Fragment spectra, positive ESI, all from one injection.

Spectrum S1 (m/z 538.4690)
83.086	5% <C6H11+>;
85.102	18% <C6H13+>;
87.045	81% <C4H7O2+>;
89.060	100%;
90.063	5%;
97.103	6%;
133.086	71%;
177.112	25%;
283.175	29% <C12H27O7+>;
283.268	9%;
299.294	7%;
493.410	36% <C27H57O7+ (loss of C2H7N)>;
494.414	13%;
538.470	29% <precursor>
Best ion formula, uncertain: C29H64NO7+. This spectrum alone may not be enough to confirm it. Estimated probability 0.59. RT = 353 s.
Possible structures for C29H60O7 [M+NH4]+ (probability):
0.22 CCCCCCCCCCCCCCOCC(C)OCC(C)OCC(C)OCCOCCOCCO
0.78 not listed

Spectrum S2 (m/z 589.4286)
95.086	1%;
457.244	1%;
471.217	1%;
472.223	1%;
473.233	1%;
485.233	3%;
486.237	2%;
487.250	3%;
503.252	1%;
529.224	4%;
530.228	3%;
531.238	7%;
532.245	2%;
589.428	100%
Composition C30H62NaO9+; not identified further. This ion alone may not settle the call. RT = 346 s

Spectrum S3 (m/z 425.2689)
83.086	70% <C6H11+>;
93.070	29% <C7H9+>;
95.050	67% <C6H7O+>;
95.086	44% <C7H11+>;
97.065	53% <C6H9O+>;
105.070	39% <C8H9+>;
107.086	72% <C8H11+>;
119.086	29% <C9H11+>;
125.096	33% <C8H13O+>;
145.101	31% <C11H13+>;
157.101	39% <C12H13+>;
298.192	42% <C20H26O2+•>;
322.310	100%;
407.259	42% <C27H35O3+ (loss of H2O)>
Composition C27H37O4+; not identified further. Estimated probability 0.94. RT = 316 s

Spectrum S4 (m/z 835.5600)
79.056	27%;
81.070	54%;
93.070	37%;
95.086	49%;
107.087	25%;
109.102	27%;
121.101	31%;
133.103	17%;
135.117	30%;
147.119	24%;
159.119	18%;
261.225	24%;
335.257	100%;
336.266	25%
Fragments with one fitting formula: 135.117 C10H15+, 121.101 C9H13+, 95.086 C7H11+, 93.070 C7H9+, 81.070 C6H9+. No formula scored well. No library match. RT = 375 s

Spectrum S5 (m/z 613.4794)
81.070	81% <C6H9+>;
85.077	40%;
93.070	49% <C7H9+>;
95.086	100% <C7H11+>;
107.087	53%;
109.101	56% <C8H13+>;
119.087	38%;
121.101	58% <C9H13+>;
133.103	42%;
135.117	44% <C10H15+>;
145.101	46% <C11H13+>;
147.117	50% <C11H15+>;
335.264	37%;
613.483	88% <precursor>
Best ion formula, uncertain: C39H65O5+. This scan alone may not settle the call. Estimated probability 0.55. RT = 395 s

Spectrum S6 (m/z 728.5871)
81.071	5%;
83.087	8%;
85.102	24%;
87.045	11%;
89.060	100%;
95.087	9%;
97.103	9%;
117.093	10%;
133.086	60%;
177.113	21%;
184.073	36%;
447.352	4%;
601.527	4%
Fragments with one fitting formula: 133.086 C6H13O3+, 89.060 C4H9O2+, 85.102 C6H13+. Possible markers: 133.086 (polyethylene glycol unit), 89.060 (polyethylene glycol unit). No formula scored well. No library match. RT = 377 s

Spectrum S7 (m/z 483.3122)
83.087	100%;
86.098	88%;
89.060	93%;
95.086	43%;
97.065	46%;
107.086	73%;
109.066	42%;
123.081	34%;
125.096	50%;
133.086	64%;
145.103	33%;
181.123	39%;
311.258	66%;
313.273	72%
Fragments with one fitting formula: 133.086 C6H13O3+, 125.096 C8H13O+, 123.081 C8H11O+, 107.086 C8H11+, 97.065 C6H9O+, 95.086 C7H11+, 89.060 C4H9O2+. Possible markers: 133.086 (polyethylene glycol unit), 89.060 (polyethylene glycol unit). No formula scored well. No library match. RT = 320 s

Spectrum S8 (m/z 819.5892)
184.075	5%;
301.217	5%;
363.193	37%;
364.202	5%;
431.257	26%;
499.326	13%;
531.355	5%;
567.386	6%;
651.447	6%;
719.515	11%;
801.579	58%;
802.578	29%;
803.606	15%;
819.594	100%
Losses from the precursor: H2O to 801.579. No formula scored well. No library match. RT = 450 s

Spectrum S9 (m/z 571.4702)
79.055	41% <C6H7+>;
81.071	48% <C6H9+>;
83.086	57% <C6H11+>;
85.103	14%;
91.056	16%;
93.070	59% <C7H9+>;
95.086	58% <C7H11+>;
97.102	43% <C7H13+>;
105.072	16%;
107.087	35%;
109.102	24% <C8H13+>;
121.102	35% <C9H13+>;
135.117	25% <C10H15+>;
571.471	100% <precursor>
Best ion formula, uncertain: C37H63O4+. RT = 463 s

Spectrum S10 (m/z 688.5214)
85.102	17% <C6H13+>;
87.045	9% <C4H7O2+>;
89.060	100% <C4H9O2+>;
90.063	5%;
97.102	4% <C7H13+>;
117.091	9% <C6H13O2+>;
133.086	54% <C6H13O3+>;
134.089	4%;
177.112	17% <C8H17O4+>;
184.073	30% <C9H12O4+•>;
257.247	6% <C16H33O2+>;
549.414	5%
[M+NH4]+ of C34H70O12; a weak lead is CCCCCCCCCCCCOCCOCCOCCOCCOCCOCCOCCOCCOCCOCCOCCO or something close to it. Estimated probability 0.57. RT = 329 s.
Possible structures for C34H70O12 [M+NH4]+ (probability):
0.57 CCCCCCCCCCCCOCCOCCOCCOCCOCCOCCOCCOCCOCCOCCOCCO
0.43 not listed

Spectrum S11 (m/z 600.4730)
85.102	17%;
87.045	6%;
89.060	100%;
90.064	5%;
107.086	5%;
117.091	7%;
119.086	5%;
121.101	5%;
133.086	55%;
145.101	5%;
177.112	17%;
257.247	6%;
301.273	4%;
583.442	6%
Fragments with one fitting formula: 133.086 C6H13O3+, 121.101 C9H13+, 117.091 C6H13O2+, 107.086 C8H11+, 89.060 C4H9O2+, 87.045 C4H7O2+, 85.102 C6H13+. Possible markers: 133.086 (polyethylene glycol unit), 89.060 (polyethylene glycol unit). No formula scored well. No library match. RT = 331 s

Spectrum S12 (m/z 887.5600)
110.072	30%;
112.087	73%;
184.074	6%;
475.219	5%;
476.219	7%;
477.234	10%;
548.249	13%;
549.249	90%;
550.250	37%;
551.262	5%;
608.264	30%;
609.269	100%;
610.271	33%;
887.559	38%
Best ion formula, uncertain: C55H73N4O6+. The selected precursor is its M+2 isotope peak. Estimated probability 0.65. RT = 389 s

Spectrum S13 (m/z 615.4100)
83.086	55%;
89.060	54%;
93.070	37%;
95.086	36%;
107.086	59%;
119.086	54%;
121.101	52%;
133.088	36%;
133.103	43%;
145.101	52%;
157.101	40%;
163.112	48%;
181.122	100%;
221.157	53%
Formula candidates: C33H59O10+ (85% of fragment height). If right, neutral C33H58O10, [M+H]+. Assuming C33H59O10+: assigned ions: 181.122 C11H17O2+, 163.112 C11H15O+, 157.101 C12H13+, 145.101 C11H13+, 121.101 C9H13+, 119.086 C9H11+, 107.086 C8H11+, 95.086 C7H11+, 93.070 C7H9+, 89.060 C4H9O2+, 83.086 C6H11+. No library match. RT = 335 s

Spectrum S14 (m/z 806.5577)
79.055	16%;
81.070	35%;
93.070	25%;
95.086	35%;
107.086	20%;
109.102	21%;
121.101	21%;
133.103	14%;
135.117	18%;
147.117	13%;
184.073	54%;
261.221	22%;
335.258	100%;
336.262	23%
Fragments with one fitting formula: 147.117 C11H15+, 135.117 C10H15+, 121.101 C9H13+, 109.102 C8H13+, 107.086 C8H11+, 95.086 C7H11+, 93.070 C7H9+, 81.070 C6H9+, 79.055 C6H7+. No formula scored well. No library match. RT = 369 s

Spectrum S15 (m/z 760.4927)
79.055	7% <C6H7+>;
81.070	8% <C6H9+>;
83.086	9% <C6H11+>;
86.097	12% <C5H12N+>;
93.070	8% <C7H9+>;
95.086	8% <C7H11+>;
97.102	9% <C7H13+>;
121.102	6% <C9H13+>;
125.000	6%;
184.073	100%;
185.077	13%;
571.472	42%;
572.476	19%;
573.487	19%
Best ion formula, uncertain: C41H72NNaO8P+. This ion alone may not settle the call. Estimated probability 0.52. RT = 460 s

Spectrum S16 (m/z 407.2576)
83.087	57%;
93.070	50% <C7H9+>;
95.050	100% <C6H7O+>;
95.086	65% <C7H11+>;
97.065	78% <C6H9O+>;
105.070	61% <C8H9+>;
107.086	66% <C8H11+>;
113.096	44% <C7H13O+>;
119.086	50% <C9H11+>;
145.101	56% <C11H13+>;
157.101	64% <C12H13+>;
171.117	43% <C13H15+>;
298.192	68% <C20H26O2+•>;
407.258	56% <precursor>
Best ion formula, uncertain: C27H35O3+. Estimated probability 0.81. RT = 317 s

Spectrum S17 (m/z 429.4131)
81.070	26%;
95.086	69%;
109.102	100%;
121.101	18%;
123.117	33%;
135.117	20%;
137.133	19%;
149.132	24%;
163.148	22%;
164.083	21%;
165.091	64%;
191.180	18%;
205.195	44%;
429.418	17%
Fragments with one fitting formula: 163.148 C12H19+, 149.132 C11H17+, 137.133 C10H17+, 135.117 C10H15+, 123.117 C9H15+, 121.101 C9H13+, 109.102 C8H13+, 95.086 C7H11+, 81.070 C6H9+. No formula scored well. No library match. RT = 442 s

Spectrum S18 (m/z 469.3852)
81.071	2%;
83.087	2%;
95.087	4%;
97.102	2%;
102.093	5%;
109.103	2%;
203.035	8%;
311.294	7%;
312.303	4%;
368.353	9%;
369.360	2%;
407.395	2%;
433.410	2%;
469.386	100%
Best ion formula, uncertain: C26H54NaO5+. This ion alone may not settle the call. RT = 380 s

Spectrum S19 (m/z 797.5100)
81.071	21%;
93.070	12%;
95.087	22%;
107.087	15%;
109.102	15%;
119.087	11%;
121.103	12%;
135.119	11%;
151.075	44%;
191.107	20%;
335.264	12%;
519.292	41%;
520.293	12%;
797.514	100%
Fragments with one fitting formula: 109.102 C8H13+, 93.070 C7H9+, 81.071 C6H9+. No formula scored well. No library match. RT = 419 s

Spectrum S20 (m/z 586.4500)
85.102	20% <C6H13+>;
87.045	5% <C4H7O2+>;
89.060	100% <C4H9O2+>;
90.065	5%;
117.091	8% <C6H13O2+>;
133.086	57% <C6H13O3+>;
134.091	4%;
177.112	21% <C8H17O4+>;
243.232	7% <C15H31O2+>;
261.222	4% <C18H29O+>;
287.257	4% <C17H35O3+>;
415.253	4% <C18H39O10+>;
569.426	7% <C29H61O10+ (loss of NH3)>
[M+NH4]+ of C29H60O10; a weak lead is CCCCCCCCCCCOCCOCCOCCOCCOCCOCCOCCOCCOCCO or something close to it. Likely class: Organooxygen compounds. Estimated probability 0.70. RT = 323 s.
Possible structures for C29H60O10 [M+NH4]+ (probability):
0.70 CCCCCCCCCCCOCCOCCOCCOCCOCCOCCOCCOCCOCCO
0.30 not listed

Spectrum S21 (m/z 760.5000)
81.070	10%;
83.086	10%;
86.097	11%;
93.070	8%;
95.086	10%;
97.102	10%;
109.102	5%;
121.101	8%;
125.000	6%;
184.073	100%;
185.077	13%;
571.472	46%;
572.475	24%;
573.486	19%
Fragments with one fitting formula: 121.101 C9H13+, 109.102 C8H13+, 97.102 C7H13+, 95.086 C7H11+, 93.070 C7H9+, 86.097 C5H12N+, 83.086 C6H11+, 81.070 C6H9+. No formula scored well. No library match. RT = 402 s

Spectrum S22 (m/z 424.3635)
85.102	17% <C6H13+>;
89.060	100%;
90.064	5%;
133.086	51%;
134.089	4%;
151.096	4% <C6H15O4+>;
177.112	10%;
239.149	20% <C10H23O6+>;
407.336	19% <C22H47O6+ (loss of NH3)>;
408.340	7%
[M+NH4]+ of C22H46O6; probably Laureth-5, CCCCCCCCCCCCOCCOCCOCCOCCOCCO or a near isomer. Likely class: Organooxygen compounds. Estimated probability 0.82. RT = 332 s.
Possible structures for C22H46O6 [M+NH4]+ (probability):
0.82 Laureth-5, CCCCCCCCCCCCOCCOCCOCCOCCOCCO
0.18 not listed

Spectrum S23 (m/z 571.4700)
79.055	50% <C6H7+>;
81.070	72% <C6H9+>;
83.086	67% <C6H11+>;
91.055	28% <C7H7+>;
93.070	77% <C7H9+>;
95.086	78% <C7H11+>;
97.102	56% <C7H13+>;
107.086	45% <C8H11+>;
109.102	60% <C8H13+>;
121.101	49% <C9H13+>;
135.117	28% <C10H15+>;
286.310	77%;
383.243	39%;
571.472	100% <precursor>
Best ion formula, uncertain: C37H63O4+. RT = 325 s

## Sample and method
Organism or sample type: Zea mays
MS platform: Q-Exactive
Method: Q-Exactive LC-MS/MS
Health: infected
Title: 3D-Maize I
